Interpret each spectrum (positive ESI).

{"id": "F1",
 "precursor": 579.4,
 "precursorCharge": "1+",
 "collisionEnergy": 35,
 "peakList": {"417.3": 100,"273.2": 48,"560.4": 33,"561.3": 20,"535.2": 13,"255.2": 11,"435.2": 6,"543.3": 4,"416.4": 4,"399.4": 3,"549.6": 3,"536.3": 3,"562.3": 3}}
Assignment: Tentative composition C33H55O8+. This spectrum alone may not be enough to confirm it. tR 6.6 min.

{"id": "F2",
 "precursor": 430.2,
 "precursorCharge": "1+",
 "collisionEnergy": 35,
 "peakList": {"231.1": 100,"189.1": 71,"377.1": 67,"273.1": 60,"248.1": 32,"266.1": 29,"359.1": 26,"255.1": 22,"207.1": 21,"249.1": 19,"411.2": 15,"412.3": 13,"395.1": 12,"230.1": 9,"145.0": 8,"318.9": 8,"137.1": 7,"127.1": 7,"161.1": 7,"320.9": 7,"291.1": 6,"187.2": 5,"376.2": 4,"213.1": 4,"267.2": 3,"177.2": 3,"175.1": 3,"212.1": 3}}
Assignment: Tentative composition C19H28NO10+. This spectrum alone may not be enough to confirm it. tR 6.6 min.

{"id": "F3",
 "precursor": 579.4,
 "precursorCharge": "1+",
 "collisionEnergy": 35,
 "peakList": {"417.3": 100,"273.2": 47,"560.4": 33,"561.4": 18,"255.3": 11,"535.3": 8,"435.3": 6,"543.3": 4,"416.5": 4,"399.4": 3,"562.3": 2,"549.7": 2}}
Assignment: Tentative composition C33H55O8+. This spectrum alone may not be enough to confirm it. tR 6.6 min.

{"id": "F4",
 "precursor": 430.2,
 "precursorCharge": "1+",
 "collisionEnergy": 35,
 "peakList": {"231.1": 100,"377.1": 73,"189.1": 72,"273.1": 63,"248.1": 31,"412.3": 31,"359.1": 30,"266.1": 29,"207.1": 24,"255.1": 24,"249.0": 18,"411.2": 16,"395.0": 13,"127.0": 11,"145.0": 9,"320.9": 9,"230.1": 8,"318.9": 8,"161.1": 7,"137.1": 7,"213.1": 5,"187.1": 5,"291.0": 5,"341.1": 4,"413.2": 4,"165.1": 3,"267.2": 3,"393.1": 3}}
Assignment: Tentative composition C19H28NO10+. This spectrum alone may not be enough to confirm it. tR 6.6 min.

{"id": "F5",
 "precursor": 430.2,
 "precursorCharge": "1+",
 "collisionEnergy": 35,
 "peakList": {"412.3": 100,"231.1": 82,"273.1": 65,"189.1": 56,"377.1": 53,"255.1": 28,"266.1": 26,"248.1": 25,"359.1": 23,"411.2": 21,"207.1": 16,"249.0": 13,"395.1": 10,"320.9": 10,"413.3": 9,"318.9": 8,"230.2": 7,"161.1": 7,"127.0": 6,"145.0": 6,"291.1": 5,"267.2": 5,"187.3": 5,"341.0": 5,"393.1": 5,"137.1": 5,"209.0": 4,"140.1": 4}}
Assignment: Tentative composition C19H28NO10+. This spectrum alone may not be enough to confirm it. tR 6.6 min.

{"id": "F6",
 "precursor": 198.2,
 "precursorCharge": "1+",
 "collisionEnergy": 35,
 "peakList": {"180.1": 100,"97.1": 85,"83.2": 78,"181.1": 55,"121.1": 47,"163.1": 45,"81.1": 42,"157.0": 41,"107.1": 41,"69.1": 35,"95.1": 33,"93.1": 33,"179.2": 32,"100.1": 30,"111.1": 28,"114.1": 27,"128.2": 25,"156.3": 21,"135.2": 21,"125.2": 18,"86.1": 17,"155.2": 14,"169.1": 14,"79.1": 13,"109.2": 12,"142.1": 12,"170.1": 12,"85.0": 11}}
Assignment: Tentative composition C12H24NO+. This spectrum alone may not be enough to confirm it. tR 6.8 min.

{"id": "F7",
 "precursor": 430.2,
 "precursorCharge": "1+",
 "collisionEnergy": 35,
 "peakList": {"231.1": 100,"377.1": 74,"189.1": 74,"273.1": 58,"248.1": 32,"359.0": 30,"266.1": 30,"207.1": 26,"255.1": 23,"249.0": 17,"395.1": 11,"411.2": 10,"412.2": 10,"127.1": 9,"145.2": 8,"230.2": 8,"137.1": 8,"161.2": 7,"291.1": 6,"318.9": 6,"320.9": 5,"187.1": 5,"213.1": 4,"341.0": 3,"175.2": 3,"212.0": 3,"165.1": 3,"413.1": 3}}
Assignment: Tentative composition C19H28NO10+. This spectrum alone may not be enough to confirm it. tR 6.6 min.

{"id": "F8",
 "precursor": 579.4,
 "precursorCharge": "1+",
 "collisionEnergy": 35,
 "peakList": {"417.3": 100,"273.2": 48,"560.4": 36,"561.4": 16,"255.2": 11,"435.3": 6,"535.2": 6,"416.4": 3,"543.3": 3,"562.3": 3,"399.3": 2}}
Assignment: [M+H]+ of C33H54O8; a weak lead is Timosaponin a1, CC1CCC2(OC1)OC1CC3C4CCC5CC(OC6OC(CO)C(O)C(O)C6O)CCC5(C)C4CCC3(C)C1C2C or something close to it. This spectrum alone may not be enough to confirm it. Estimated probability 0.57. tR 6.6 min.
Structure candidates for C33H54O8 [M+H]+, most likely first: Timosaponin a1, CC1CCC2(OC1)OC1CC3C4CCC5CC(OC6OC(CO)C(O)C(O)C6O)CCC5(C)C4CCC3(C)C1C2C: 17%; CC1CCC2(OC1)OC1CC3C4CCC5CC(OC(O)C(O)=C(O)C(O)CCO)CCC5(C)C4CCC3(C)C1C2C: 3%; something else: 80%
